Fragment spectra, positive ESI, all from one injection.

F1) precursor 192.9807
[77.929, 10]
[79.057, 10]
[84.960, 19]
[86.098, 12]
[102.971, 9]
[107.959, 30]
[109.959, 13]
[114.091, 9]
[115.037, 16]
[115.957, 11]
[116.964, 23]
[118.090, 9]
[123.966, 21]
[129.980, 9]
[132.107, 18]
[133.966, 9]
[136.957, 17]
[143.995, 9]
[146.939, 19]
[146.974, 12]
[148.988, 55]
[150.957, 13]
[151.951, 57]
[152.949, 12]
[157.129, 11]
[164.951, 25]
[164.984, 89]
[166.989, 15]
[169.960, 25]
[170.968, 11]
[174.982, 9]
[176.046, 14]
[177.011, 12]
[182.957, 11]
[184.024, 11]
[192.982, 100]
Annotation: Losses from the precursor: C2H4 to 164.951, C2H6O to 146.939. No confident formula. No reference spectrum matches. RT = 0.6 min

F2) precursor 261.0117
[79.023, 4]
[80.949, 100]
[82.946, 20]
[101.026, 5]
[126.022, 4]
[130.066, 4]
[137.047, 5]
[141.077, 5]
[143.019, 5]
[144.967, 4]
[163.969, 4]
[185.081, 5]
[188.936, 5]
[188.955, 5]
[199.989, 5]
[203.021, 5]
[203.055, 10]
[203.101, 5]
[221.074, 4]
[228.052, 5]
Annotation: Losses from the precursor: C6H12O6 to 80.949. No confident formula. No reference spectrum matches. RT = 0.3 min

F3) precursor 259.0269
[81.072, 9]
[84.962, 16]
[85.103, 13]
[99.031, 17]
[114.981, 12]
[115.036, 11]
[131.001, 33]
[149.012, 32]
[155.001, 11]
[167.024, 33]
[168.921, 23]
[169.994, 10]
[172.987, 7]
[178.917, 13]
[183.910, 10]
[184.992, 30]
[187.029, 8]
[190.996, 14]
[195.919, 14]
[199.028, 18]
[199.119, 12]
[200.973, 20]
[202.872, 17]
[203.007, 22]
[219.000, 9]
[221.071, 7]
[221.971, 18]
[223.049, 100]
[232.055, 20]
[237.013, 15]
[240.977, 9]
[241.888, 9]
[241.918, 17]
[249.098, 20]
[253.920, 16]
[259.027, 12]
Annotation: Tentative composition C13H8ClN2O2+. RT = 1.8 min

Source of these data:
Organism or sample type: Mus musculus
Instrument: maXis 4G
Study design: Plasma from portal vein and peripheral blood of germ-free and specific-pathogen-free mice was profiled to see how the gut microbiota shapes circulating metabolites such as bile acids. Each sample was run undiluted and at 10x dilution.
Run details: dose: 10x dilution; setting: germ-free; material: portal vein blood plasma; extract: methanol
Dataset: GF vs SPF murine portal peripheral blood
